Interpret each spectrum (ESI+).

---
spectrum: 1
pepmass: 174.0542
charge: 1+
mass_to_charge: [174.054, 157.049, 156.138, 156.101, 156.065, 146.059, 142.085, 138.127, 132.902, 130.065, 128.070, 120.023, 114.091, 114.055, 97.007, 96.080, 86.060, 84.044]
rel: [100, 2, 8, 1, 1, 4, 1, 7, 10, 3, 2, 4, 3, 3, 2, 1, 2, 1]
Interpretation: Ion C10H8NO2+, likely [M+H]+ of C10H7NO2; structure open. It comes off at 1.0 min.

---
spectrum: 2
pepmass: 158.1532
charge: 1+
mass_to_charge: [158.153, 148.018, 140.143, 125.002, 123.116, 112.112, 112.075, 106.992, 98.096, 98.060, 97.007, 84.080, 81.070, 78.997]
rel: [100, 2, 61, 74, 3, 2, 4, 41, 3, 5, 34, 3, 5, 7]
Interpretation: Best ion formula, uncertain: C9H20NO+. The call may need more than this one scan. It comes off at 2.1 min.

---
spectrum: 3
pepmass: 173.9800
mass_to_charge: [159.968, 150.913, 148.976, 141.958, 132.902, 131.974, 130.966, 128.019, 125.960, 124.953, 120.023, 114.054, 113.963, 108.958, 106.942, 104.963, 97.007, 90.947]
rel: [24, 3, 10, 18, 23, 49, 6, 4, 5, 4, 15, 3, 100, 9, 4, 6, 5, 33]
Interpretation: Likely inorganic or metal-containing ion. Estimated probability 0.80. It comes off at 0.8 min.

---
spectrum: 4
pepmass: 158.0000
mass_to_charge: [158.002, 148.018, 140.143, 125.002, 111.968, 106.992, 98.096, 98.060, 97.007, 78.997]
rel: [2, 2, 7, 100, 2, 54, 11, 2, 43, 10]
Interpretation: Unassigned. It comes off at 1.0 min.

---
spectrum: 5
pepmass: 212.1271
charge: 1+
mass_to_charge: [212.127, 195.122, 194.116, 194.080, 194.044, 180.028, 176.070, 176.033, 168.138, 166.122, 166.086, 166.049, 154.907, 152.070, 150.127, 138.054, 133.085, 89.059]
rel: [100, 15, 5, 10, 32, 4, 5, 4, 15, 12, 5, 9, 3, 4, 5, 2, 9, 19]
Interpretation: Ion formula C11H18NO3+; adduct and structure open. It comes off at 1.1 min.

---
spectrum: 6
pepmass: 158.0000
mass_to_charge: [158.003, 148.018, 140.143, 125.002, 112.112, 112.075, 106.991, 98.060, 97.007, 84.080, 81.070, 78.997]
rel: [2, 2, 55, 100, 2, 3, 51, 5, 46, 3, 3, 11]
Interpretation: Unknown. It comes off at 1.9 min.

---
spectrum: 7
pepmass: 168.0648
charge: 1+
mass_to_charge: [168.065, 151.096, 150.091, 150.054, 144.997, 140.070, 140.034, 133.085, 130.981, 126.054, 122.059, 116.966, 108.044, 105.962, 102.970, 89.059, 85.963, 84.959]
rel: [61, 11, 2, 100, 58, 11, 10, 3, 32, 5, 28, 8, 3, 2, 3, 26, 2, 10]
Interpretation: Ion C8H10NO3+, likely [M+H]+ of C8H9NO3; structure open. Estimated probability 0.85. It comes off at 0.9 min.
Annotated peaks: 122.059: C7H8NO+ (loss of CH2O2) | 126.054: C6H8NO2+ (loss of C2H2O) | 140.034: C6H6NO3+ (loss of C2H4) | 140.070: C7H10NO2+ (loss of CO) | 150.054: C8H8NO2+ (loss of H2O) | 168.065: C8H10NO3+ precursor

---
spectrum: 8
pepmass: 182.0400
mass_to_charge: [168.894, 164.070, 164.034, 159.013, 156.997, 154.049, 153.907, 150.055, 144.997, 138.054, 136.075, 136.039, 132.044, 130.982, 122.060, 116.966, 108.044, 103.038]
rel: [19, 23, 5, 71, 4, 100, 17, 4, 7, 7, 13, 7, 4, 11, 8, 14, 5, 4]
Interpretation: No confident match or formula. It comes off at 0.9 min.

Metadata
Source given for the study: environmental samples
MS platform: Q Exactive
Material: soil dissolved organic matter
Method: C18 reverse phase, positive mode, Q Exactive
Extract: solid phase extraction (PPL), methanol
Data set: Soil DOM
